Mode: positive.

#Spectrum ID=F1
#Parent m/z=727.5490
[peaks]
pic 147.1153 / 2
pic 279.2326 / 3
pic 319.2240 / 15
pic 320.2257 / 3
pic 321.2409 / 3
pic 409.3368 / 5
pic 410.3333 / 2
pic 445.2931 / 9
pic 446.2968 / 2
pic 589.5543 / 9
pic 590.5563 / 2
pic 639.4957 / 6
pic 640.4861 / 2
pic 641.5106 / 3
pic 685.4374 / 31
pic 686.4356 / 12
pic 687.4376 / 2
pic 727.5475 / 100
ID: Ion formula probably C43H76NaO7+. tR 11.9 min.

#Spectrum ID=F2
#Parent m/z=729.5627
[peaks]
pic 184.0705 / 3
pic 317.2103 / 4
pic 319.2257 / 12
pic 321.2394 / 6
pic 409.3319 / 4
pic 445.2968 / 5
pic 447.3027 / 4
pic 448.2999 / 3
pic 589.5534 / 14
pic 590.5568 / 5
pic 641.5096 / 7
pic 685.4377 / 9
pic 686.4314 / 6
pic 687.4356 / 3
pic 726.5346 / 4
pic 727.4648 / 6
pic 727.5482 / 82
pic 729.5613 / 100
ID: Ion formula probably C43H78NaO7+. This scan alone may not settle the call. tR 12.0 min.

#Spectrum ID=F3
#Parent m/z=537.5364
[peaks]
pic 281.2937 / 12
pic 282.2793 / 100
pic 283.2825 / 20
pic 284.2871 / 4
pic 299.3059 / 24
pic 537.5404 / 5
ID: [M+H]+ of C34H68N2O2; a weak lead is N-[2-(hexadecanoylamino)ethyl]hexadecanamide, CCCCCCCCCCCCCCCC(=O)NCCNC(=O)CCCCCCCCCCCCCCC or something close to it. tR 12.0 min.
Possible structures for C34H68N2O2 [M+H]+ (probability): N-[2-(hexadecanoylamino)ethyl]hexadecanamide, CCCCCCCCCCCCCCCC(=O)NCCNC(=O)CCCCCCCCCCCCCCC 68%; other 32%
Peaks: 299.3059 C18H39N2O+; 282.2793 C18H36NO+; 281.2937 C18H37N2+

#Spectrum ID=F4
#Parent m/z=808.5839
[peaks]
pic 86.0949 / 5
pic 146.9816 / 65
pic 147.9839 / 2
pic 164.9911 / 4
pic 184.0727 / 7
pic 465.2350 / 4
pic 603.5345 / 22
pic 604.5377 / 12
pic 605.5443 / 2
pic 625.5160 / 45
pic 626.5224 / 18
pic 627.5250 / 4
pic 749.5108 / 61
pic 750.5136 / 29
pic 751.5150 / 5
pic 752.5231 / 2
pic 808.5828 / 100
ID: C44H84NNaO8P+; most likely C44H84NO8P as [M+Na]+. No structure assigned. tR 12.0 min.
Peaks: 808.5828 C44H84NNaO8P+ precursor; 465.2350 C23H39NaO6P+; 164.9911 C2H7NaO5P+; 146.9816 C2H5NaO4P+

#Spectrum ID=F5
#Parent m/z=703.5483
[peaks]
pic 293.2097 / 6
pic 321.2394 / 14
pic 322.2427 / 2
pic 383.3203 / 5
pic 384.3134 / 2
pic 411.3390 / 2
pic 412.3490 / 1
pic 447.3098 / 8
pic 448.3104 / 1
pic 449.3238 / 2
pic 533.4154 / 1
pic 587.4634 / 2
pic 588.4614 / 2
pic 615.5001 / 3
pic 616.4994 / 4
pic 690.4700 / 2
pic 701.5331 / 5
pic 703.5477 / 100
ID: Ion formula probably C41H76NaO7+. tR 12.2 min.

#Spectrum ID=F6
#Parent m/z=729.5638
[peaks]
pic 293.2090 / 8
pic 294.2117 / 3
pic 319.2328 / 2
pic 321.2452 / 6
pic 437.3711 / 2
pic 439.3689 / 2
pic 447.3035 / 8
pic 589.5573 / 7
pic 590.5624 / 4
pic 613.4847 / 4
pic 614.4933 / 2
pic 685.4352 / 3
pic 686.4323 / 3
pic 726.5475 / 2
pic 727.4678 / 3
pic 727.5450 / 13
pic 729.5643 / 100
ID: Ion formula probably C43H78NaO7+. This scan alone may not settle the call. tR 12.2 min.

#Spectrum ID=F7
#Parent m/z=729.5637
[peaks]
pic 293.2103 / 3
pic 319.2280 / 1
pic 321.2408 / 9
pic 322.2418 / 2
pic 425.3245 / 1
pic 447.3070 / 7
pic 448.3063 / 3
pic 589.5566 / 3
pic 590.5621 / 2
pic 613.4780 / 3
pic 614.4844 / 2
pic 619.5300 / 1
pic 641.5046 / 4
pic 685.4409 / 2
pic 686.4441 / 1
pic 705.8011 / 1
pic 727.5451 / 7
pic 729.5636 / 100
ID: Ion formula probably C43H78NaO7+. tR 12.2 min.
Peaks: 729.5636 C43H78NaO7+ precursor; 619.5300 C39H71O5+ loss of C4H7NaO2; 614.4844 C37H67NaO5+•; 613.4780 C37H66NaO5+ loss of C6H12O2; 425.3245 C25H45O5+; 321.2408 C20H33O3+; 293.2103 C18H29O3+

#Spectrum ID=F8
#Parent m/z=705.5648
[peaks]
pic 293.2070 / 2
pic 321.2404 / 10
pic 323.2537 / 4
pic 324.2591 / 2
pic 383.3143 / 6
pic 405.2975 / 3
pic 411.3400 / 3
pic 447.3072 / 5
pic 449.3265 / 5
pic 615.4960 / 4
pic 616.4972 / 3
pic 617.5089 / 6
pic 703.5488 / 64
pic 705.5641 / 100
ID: Ion formula probably C41H78NaO7+. This scan alone may not settle the call. tR 12.3 min.

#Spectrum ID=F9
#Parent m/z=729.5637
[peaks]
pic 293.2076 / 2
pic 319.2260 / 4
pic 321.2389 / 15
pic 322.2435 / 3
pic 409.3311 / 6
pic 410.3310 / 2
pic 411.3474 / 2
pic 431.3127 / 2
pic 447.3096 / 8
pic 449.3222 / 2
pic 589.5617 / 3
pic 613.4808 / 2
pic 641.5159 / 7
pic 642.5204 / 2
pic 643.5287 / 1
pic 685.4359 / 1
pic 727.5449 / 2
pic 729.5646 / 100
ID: Ion formula probably C43H78NaO7+. tR 12.3 min.
Peaks: 729.5646 C43H78NaO7+ precursor; 643.5287 C41H71O5+ loss of C2H7NaO2; 613.4808 C37H66NaO5+ loss of C6H12O2; 447.3096 C27H43O5+; 409.3311 C25H45O4+; 321.2389 C18H34NaO3+; 319.2260 C20H31O3+; 293.2076 C16H30NaO3+

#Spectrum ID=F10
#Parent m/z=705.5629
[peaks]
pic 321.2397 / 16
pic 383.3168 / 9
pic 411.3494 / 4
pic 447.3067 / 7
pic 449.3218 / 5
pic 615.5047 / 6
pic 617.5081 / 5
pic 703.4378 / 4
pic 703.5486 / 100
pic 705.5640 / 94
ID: Ion formula probably C41H78NaO7+. This scan alone may not settle the call. tR 12.4 min.

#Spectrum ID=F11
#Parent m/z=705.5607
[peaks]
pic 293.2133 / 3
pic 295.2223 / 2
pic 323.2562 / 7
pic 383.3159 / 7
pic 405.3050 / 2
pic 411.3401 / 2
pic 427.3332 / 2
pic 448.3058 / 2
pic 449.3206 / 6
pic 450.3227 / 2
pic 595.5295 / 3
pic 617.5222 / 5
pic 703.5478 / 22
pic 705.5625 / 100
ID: Ion formula probably C41H78NaO7+. tR 12.4 min.

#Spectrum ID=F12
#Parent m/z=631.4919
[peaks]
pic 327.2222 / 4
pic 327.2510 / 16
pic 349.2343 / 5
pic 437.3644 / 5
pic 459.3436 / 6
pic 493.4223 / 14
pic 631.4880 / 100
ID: Ion formula probably C37H68NaO6+. tR 12.4 min.
Peaks: 631.4880 C37H68NaO6+ precursor; 459.3436 C27H48NaO4+ loss of C10H20O2

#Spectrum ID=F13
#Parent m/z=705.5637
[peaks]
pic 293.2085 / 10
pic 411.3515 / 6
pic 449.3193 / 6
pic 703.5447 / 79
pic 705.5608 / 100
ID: Ion formula probably C41H78NaO7+. This scan alone may not settle the call. tR 12.4 min.

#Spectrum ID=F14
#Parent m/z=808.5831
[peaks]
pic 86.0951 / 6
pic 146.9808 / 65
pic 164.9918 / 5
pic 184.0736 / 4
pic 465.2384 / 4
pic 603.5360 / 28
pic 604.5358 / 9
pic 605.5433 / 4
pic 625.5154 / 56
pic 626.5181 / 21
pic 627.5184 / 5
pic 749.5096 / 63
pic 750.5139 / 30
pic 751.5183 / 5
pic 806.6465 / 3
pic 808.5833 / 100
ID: C44H84NNaO8P+; most likely C44H84NO8P as [M+Na]+. No structure assigned. tR 12.5 min.
Peaks: 808.5833 C44H84NNaO8P+ precursor; 749.5096 C41H75NaO8P+ loss of C3H9N; 603.5360 C42H69NO+•; 164.9918 C2H7NaO5P+; 146.9808 C2H5NaO4P+; 86.0951 C5H12N+

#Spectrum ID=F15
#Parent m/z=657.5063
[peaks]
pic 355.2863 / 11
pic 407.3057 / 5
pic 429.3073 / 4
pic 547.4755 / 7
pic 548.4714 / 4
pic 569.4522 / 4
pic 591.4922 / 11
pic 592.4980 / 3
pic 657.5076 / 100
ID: Ion formula probably C39H70NaO6+. This scan alone may not settle the call. tR 12.6 min.

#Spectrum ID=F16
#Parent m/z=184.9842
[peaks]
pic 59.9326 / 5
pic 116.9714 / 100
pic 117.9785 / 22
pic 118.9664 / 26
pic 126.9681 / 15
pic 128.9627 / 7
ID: Likely inorganic or metal-containing ion. tR 12.7 min.

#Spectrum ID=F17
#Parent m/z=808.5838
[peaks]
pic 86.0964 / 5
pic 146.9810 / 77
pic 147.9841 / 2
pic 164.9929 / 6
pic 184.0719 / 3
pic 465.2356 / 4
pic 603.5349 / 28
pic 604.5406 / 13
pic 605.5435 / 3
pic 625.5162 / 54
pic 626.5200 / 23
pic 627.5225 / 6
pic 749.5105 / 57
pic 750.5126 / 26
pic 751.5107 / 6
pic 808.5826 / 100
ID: C44H84NNaO8P+; most likely C44H84NO8P as [M+Na]+. No structure assigned. tR 13.0 min.
Peaks: 808.5826 C44H84NNaO8P+ precursor; 465.2356 C23H39NaO6P+; 146.9810 C2H5NaO4P+; 86.0964 C5H12N+

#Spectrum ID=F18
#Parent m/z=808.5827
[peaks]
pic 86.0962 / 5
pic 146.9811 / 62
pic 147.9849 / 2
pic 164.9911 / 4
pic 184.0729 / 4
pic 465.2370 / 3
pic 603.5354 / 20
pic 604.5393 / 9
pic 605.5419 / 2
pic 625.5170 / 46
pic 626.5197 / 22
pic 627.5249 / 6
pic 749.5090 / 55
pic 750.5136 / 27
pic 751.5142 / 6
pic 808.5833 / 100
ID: C44H84NNaO8P+; most likely C44H84NO8P as [M+Na]+. No structure assigned. tR 13.1 min.
Peaks: 808.5833 C44H84NNaO8P+ precursor; 749.5090 C41H75NaO8P+ loss of C3H9N; 465.2370 C23H39NaO6P+; 164.9911 C2H7NaO5P+; 146.9811 C2H5NaO4P+; 86.0962 C5H12N+

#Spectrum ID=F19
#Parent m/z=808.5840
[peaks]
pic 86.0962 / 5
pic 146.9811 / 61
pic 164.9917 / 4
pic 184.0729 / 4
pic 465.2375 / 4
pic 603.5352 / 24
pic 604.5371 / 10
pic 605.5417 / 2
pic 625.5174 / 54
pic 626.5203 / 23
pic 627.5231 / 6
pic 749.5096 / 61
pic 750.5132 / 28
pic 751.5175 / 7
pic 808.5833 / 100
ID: C44H84NNaO8P+; most likely C44H84NO8P as [M+Na]+. No structure assigned. tR 13.1 min.
Peaks: 808.5833 C44H84NNaO8P+ precursor; 749.5096 C41H75NaO8P+ loss of C3H9N; 465.2375 C23H39NaO6P+; 164.9917 C2H7NaO5P+; 146.9811 C2H5NaO4P+; 86.0962 C5H12N+

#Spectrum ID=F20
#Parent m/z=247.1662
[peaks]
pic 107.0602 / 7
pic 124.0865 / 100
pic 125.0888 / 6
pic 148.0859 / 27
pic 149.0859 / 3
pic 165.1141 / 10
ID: Ion formula probably C12H19N6+. tR 13.2 min.
Peaks: 148.0859 C8H10N3+ loss of C4H9N3; 124.0865 C6H10N3+ loss of C6H9N3; 107.0602 C6H7N2+ loss of C6H12N4

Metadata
Source given for the study: food fermentation metagenome
Mass spectrometer: maXis
Sample metadata: extract: ethanol; method: C18 RP-UHPLC, positive mode, maXis Impact
Project: GFOP - Food - Plate6 chocolate tea egg
